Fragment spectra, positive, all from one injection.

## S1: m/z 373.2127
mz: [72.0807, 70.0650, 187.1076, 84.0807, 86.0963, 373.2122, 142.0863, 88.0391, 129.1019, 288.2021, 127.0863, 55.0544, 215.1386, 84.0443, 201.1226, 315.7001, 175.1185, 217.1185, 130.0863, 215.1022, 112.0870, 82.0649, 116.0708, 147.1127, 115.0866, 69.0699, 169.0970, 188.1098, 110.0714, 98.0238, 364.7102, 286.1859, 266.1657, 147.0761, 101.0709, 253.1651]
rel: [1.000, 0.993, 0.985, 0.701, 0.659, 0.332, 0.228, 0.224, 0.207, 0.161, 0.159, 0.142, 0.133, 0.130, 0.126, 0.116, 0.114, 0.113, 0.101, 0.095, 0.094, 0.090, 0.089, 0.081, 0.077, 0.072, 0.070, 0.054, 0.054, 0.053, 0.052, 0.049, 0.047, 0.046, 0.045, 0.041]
Possibly a dimer of the ion at 187.1076. By mass alone: 169.0970 C8H13N2O2+, 147.1127 C6H15N2O2+, 142.0863 C7H12NO2+, 130.0863 C6H12NO2+, 129.1019 C6H13N2O+, 127.0863 C6H11N2O+, 116.0708 C5H10NO2+, 115.0866 C5H11N2O+, 112.0870 C5H10N3+, 110.0714 C5H8N3+, 98.0238 C4H4NO2+, 88.0391 C3H6NO2+, 86.0963 C5H12N+, 84.0807 C5H10N+, 84.0443 C4H6NO+, 82.0649 C5H8N+, 72.0807 C4H10N+, 70.0650 C4H8N+, 69.0699 C5H9+, 55.0544 C4H7+. Commonly read as 86.0963 (leucine or isoleucine immonium), 84.0807 (lysine or pipecolate immonium), 70.0650 (proline immonium), though other structures fit. Ranked ion formulas (unconfirmed): C21H29N2O4+, score 0.10. It comes off at 3.0 min.

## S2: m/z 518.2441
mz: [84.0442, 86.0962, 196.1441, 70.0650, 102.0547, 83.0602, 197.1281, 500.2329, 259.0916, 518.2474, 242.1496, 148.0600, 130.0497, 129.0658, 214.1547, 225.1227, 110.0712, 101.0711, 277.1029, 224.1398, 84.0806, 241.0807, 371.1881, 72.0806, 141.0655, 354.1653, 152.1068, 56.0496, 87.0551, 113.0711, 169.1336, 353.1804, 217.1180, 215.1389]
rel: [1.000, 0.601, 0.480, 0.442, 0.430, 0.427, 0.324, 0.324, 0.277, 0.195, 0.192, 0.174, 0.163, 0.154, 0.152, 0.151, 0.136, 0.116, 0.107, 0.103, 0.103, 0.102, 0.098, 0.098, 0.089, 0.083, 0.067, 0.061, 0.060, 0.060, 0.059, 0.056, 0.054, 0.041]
Best ion formula, uncertain: C21H36N5O10+. (p = 0.54). It comes off at 2.9 min.
Annotated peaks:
56.0496 C3H6N+
70.0650 C4H8N+
72.0806 C4H10N+
83.0602 C4H7N2+
84.0442 C4H6NO+
84.0806 C5H10N+
86.0962 C5H12N+
87.0551 C3H7N2O+
101.0711 C4H9N2O+
102.0547 C4H8NO2+
110.0712 C5H8N3+
113.0711 C5H9N2O+
129.0658 C5H9N2O2+
130.0497 C5H8NO3+
141.0655 C6H9N2O2+
148.0600 C5H10NO4+
152.1068 C9H14NO+
169.1336 C9H17N2O+
196.1441 C10H18N3O+
197.1281 C10H17N2O2+
214.1547 C10H20N3O2+
215.1389 C10H19N2O3+
217.1180 C9H17N2O4+
224.1398 C11H18N3O2+
225.1227 C11H17N2O3+
241.0807 C10H13N2O5+
242.1496 C11H20N3O3+
259.0916 C10H15N2O6+
277.1029 C10H17N2O7+
354.1653 C16H24N3O6+ loss of C5H12N2O4
500.2329 C21H34N5O9+ loss of H2O
518.2474 C21H36N5O10+ precursor

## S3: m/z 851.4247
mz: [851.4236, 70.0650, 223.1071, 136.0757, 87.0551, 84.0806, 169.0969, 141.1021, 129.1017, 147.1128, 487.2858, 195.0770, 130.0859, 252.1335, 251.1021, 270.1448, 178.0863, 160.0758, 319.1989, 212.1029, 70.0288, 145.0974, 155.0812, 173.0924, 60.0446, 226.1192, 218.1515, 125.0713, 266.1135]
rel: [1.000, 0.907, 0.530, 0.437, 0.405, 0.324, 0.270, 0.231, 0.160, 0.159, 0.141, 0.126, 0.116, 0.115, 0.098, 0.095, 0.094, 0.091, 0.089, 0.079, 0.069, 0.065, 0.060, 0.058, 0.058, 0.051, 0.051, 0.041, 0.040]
By mass alone: 169.0969 C8H13N2O2+, 155.0812 C7H11N2O2+, 147.1128 C6H15N2O2+, 145.0974 C6H13N2O2+, 141.1021 C7H13N2O+, 136.0757 C8H10NO+, 130.0859 C6H12NO2+, 129.1017 C6H13N2O+, 87.0551 C3H7N2O+, 84.0806 C5H10N+, 70.0650 C4H8N+, 70.0288 C3H4NO+, 60.0446 C2H6NO+. Commonly read as 136.0757 (tyrosine immonium), 84.0806 (lysine or pipecolate immonium), 70.0650 (proline immonium), though other structures fit. It comes off at 3.0 min.

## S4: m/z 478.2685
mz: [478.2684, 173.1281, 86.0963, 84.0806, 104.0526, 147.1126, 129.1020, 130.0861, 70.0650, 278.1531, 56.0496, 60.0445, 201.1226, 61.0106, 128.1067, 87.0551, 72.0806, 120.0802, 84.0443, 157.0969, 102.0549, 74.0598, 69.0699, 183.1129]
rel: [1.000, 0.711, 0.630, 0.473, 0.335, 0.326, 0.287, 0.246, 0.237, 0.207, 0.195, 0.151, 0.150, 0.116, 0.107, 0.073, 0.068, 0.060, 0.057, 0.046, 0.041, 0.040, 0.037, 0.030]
C20H40N5O6S+; most likely C20H39N5O6S as [M+H]+. No structure assigned. Likely class: Polypeptides. (p = 0.84). It comes off at 2.8 min.
Annotated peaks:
56.0496 C3H6N+
60.0445 C2H6NO+
61.0106 C2H5S+
69.0699 C5H9+
70.0650 C4H8N+
72.0806 C4H10N+
74.0598 C3H8NO+
84.0443 C4H6NO+
84.0806 C5H10N+
86.0963 C5H12N+
87.0551 C3H7N2O+
102.0549 C4H8NO2+
104.0526 C4H10NS+
120.0802 C8H10N+
128.1067 C7H14NO+
129.1020 C6H13N2O+
130.0861 C6H12NO2+
147.1126 C6H15N2O2+
157.0969 C7H13N2O2+
173.1281 C8H17N2O2+
183.1129 C9H15N2O2+
201.1226 C9H17N2O3+
278.1531 C11H24N3O3S+
478.2684 C20H40N5O6S+ precursor
Candidates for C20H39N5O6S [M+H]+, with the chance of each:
CCC(C)C(NC(=O)C(N)CO)C(=O)NC(CCSC)C(=O)NC(CCCCN)C(=O)O (in silico), p=6%
CSCCC(NC(=O)C(CC(C)C)NC(=O)C(N)CO)C(=O)NC(CCCCN)C(=O)O (in silico), p=4%
something else, p=90%

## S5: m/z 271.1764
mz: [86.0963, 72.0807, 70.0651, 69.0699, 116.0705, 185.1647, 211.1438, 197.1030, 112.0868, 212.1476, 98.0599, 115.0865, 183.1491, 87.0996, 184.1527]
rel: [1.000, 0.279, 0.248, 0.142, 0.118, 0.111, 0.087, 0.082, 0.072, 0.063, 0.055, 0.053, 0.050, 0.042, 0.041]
By mass alone: 116.0705 C5H10NO2+, 115.0865 C5H11N2O+, 112.0868 C5H10N3+, 98.0599 C5H8NO+, 86.0963 C5H12N+, 72.0807 C4H10N+, 70.0651 C4H8N+, 69.0699 C5H9+. Commonly read as 86.0963 (leucine or isoleucine immonium), 70.0651 (proline immonium), though other structures fit. Ranked ion formulas (unconfirmed): C12H23N4O3+, score 0.15. It comes off at 3.0 min.

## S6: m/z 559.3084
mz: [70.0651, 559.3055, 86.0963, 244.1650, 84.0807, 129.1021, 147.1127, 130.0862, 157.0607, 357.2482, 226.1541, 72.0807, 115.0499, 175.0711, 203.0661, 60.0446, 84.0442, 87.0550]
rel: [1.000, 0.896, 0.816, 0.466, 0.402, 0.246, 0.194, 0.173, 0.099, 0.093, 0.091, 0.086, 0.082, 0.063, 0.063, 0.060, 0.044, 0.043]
Best ion formula, uncertain: C24H43N6O9+. This ion alone may not settle the call. (p = 0.69). It comes off at 3.0 min.
Annotated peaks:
60.0446 C2H6NO+
70.0651 C4H8N+
72.0807 C4H10N+
84.0442 C4H6NO+
84.0807 C5H10N+
86.0963 C5H12N+
87.0550 C3H7N2O+
115.0499 C4H7N2O2+
129.1021 C6H13N2O+
130.0862 C6H12NO2+
147.1127 C6H15N2O2+
157.0607 C6H9N2O3+
175.0711 C6H11N2O4+
203.0661 C7H11N2O5+
226.1541 C11H20N3O2+
244.1650 C11H22N3O3+
357.2482 C17H33N4O4+
559.3055 C24H43N6O9+ precursor

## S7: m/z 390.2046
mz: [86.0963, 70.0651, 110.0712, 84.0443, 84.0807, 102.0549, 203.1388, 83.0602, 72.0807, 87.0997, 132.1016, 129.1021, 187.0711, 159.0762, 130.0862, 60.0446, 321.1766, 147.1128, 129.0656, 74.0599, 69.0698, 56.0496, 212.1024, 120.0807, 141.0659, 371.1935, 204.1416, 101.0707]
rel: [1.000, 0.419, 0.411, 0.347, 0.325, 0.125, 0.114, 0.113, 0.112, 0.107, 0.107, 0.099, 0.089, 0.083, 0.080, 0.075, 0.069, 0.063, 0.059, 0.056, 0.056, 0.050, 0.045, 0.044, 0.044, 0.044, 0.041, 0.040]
Ranked ion formulas (unconfirmed): C17H32N3O5S+, score 0.77. The first would be C17H31N3O5S as [M+H]+. Assuming C17H32N3O5S+: assigned ions: 212.1024 C9H14N3O3+, 203.1388 C9H19N2O3+, 187.0711 C7H11N2O4+, 159.0762 C6H11N2O3+, 147.1128 C6H15N2O2+, 141.0659 C6H9N2O2+, 132.1016 C6H14NO2+, 130.0862 C6H12NO2+, 129.1021 C6H13N2O+, 129.0656 C5H9N2O2+, 120.0807 C8H10N+, 110.0712 C5H8N3+, 102.0549 C4H8NO2+, 101.0707 C4H9N2O+, 86.0963 C5H12N+, 84.0807 C5H10N+, 84.0443 C4H6NO+, 83.0602 C4H7N2+, 74.0599 C3H8NO+, 72.0807 C4H10N+, 70.0651 C4H8N+, 69.0698 C5H9+, 60.0446 C2H6NO+, 56.0496 C3H6N+. It comes off at 3.1 min.

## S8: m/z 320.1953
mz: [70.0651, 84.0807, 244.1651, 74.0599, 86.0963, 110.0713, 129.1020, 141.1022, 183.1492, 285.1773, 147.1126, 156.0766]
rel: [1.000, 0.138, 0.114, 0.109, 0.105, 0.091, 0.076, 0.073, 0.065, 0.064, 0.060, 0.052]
C17H26N3O3+; most likely C17H25N3O3 as [M+H]+. No structure assigned. (p = 0.72). It comes off at 3.1 min.
Annotated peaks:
70.0651 C4H8N+
74.0599 C3H8NO+
84.0807 C5H10N+
86.0963 C5H12N+
110.0713 C5H8N3+
129.1020 C6H13N2O+ loss of C11H13NO2
141.1022 C7H13N2O+ loss of C10H13NO2
147.1126 C6H15N2O2+ loss of C11H11NO
156.0766 C6H10N3O2+ loss of C11H16O
183.1492 C10H19N2O+ loss of C7H7NO2
244.1651 C11H22N3O3+ loss of C6H4

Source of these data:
Species: Mus musculus
MS platform: Q Exactive
Sample metadata: material: cecum; extract: 70% methanol
Project: BAAT knockout mouse metabolome
Tags: Mouse, bile acid, BAAT
